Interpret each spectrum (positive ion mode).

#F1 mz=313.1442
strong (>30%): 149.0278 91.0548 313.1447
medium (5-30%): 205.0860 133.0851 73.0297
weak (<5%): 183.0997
Ion formula C19H21O4+; adduct and structure open. Retention time: 155 s.

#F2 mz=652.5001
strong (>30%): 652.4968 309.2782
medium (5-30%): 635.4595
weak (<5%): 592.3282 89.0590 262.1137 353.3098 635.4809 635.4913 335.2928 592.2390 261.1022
Tentatively CCCCCCCCC=CCCCCCCCC(=O)OCCOCCOCCOCCOCCOCCOCCOCCO or a related isomer (C34H66O10, [M+NH4]+). Estimated probability 0.55. Retention time: 172 s.
Assigned peaks: 309.2782: C20H37O2+; 652.4968: C34H70NO10+ precursor
Structure candidates for C34H66O10 [M+NH4]+, most likely first: CCCCCCCCC=CCCCCCCCC(=O)OCCOCCOCCOCCOCCOCCOCCOCCO 0.55; other 0.45

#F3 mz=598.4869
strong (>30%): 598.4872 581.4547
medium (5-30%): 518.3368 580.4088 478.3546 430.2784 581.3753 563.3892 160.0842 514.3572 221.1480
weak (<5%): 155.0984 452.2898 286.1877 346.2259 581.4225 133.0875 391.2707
Ion formula probably C31H68NO9+. This spectrum alone may not be enough to confirm it. Retention time: 174 s.

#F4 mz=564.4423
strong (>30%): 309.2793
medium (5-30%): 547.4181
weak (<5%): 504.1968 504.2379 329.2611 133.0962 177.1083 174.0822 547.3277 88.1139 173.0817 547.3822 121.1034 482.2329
Tentatively CCCCCCCCC=CCCCCCCCC(=O)OCCOCCOCCOCCOCCOCCO or a related isomer (C30H58O8, [M+NH4]+). This scan alone may not settle the call. Estimated probability 0.62. Retention time: 179 s.
Assigned peaks: 309.2793: C20H37O2+; 547.4181: C30H59O8+ loss of NH3
Structure candidates for C30H58O8 [M+NH4]+, most likely first: CCCCCCCCC=CCCCCCCCC(=O)OCCOCCOCCOCCOCCOCCO 0.62; other 0.38

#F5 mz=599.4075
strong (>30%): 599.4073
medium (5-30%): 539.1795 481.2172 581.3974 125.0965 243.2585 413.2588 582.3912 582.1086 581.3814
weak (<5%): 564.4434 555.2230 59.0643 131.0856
Mass differences fit H2O to 581.3974. Fragments with one fitting formula: 125.0965 C8H13O+. Retention time: 179 s.

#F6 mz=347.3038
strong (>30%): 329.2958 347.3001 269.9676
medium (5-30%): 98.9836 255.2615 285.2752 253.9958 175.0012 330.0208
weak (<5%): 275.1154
Ion formula probably C22H39N2O+. Estimated probability 0.50. Retention time: 188 s.
Assigned peaks: 329.2958: C22H37N2+ loss of H2O

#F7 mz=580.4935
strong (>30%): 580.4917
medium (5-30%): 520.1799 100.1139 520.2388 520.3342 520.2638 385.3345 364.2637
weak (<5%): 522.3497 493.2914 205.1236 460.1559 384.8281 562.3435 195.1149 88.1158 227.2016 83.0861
Fragments with one fitting formula: 83.0861 C6H11+. Retention time: 197 s.

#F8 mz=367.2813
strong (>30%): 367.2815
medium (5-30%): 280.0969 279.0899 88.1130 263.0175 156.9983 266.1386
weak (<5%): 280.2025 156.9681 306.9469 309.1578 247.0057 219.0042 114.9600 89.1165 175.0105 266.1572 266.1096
Fragments with one fitting formula: 88.1130 C5H14N+. Retention time: 206 s.

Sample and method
Organism or sample type: Homo sapiens
Treatment: before acute exercise
Method: QTOF positive mode
Material: subcutaneous adipose tissue
Title: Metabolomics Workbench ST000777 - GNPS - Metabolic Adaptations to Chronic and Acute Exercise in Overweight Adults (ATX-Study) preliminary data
